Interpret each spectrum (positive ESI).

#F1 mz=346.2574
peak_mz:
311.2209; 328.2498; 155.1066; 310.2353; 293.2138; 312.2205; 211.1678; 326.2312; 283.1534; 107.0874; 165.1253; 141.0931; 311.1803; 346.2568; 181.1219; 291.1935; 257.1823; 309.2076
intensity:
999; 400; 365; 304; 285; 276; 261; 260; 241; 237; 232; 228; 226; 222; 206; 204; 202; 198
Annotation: Losses from the precursor: H2O + NH3 to 311.2209, 2 H2O to 310.2353. Formula candidates: C18H36NO5+ 0.69. The first would be C18H35NO5 as [M+H]+. Under C18H36NO5+: peaks explained: 328.2498 C18H34NO4+, 311.2209 C18H31O4+, 211.1678 C13H23O2+, 181.1219 C11H17O2+, 155.1066 C9H15O2+. Observed at 238 s.

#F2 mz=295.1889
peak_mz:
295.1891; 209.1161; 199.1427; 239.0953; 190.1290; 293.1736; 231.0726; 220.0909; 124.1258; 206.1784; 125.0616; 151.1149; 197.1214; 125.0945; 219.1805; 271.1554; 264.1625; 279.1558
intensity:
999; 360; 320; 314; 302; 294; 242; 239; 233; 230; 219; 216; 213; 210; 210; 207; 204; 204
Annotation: Ion formula probably C17H27O4+. A better scan would help confirm this. Much of the strong signal is not assigned to this ion. Observed at 238 s.

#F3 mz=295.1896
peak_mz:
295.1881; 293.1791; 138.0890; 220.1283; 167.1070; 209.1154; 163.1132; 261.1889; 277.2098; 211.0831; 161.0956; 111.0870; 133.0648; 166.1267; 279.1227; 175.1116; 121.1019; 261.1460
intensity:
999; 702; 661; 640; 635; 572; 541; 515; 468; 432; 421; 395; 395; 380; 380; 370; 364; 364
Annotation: Ion formula probably C17H27O4+. A better scan would help confirm this. Much of the strong signal is not assigned to this ion. Observed at 239 s.

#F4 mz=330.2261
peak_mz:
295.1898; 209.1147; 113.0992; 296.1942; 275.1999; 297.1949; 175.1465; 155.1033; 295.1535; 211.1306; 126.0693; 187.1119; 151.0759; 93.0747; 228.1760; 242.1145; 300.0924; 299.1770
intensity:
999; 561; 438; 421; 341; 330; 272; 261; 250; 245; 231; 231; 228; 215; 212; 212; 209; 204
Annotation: Losses from the precursor: H2O + NH3 to 295.1898. Observed at 240 s.

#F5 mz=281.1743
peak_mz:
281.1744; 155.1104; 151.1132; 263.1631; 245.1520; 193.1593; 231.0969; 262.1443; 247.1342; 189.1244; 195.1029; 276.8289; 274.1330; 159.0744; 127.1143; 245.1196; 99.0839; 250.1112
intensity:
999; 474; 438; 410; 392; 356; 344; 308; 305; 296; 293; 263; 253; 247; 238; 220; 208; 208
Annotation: Ion formula probably C16H25O4+. Much of the strong signal is not assigned to this ion. Observed at 241 s.

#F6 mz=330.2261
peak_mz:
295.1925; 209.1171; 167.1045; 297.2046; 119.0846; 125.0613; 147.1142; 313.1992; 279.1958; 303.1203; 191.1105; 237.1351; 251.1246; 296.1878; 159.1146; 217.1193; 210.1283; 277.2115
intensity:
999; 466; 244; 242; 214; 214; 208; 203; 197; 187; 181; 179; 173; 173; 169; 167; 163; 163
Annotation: Ion formula probably C17H32NO5+. Much of the strong signal is not assigned to this ion. Observed at 241 s.

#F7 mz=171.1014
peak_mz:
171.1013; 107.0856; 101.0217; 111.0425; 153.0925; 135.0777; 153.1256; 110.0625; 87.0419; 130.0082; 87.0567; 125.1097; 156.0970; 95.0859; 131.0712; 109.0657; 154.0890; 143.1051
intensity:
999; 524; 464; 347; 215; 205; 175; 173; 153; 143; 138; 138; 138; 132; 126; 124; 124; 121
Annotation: Ion C9H15O3+, likely [M+H]+ of C9H14O3; structure open. Observed at 242 s.

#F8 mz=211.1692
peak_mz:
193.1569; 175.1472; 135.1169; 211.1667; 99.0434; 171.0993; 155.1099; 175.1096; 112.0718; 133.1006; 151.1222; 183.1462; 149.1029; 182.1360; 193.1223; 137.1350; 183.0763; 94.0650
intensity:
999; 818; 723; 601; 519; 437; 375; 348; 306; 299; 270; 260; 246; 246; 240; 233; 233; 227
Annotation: Losses from the precursor: 2 H2O to 175.1472. By mass alone: 135.1169 C10H15+. Observed at 244 s.

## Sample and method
Sample origin: Homo sapiens
Instrument: maXis
Material: skin of right hand
Title: Amazon urbanization skin and environmental samples
Accession: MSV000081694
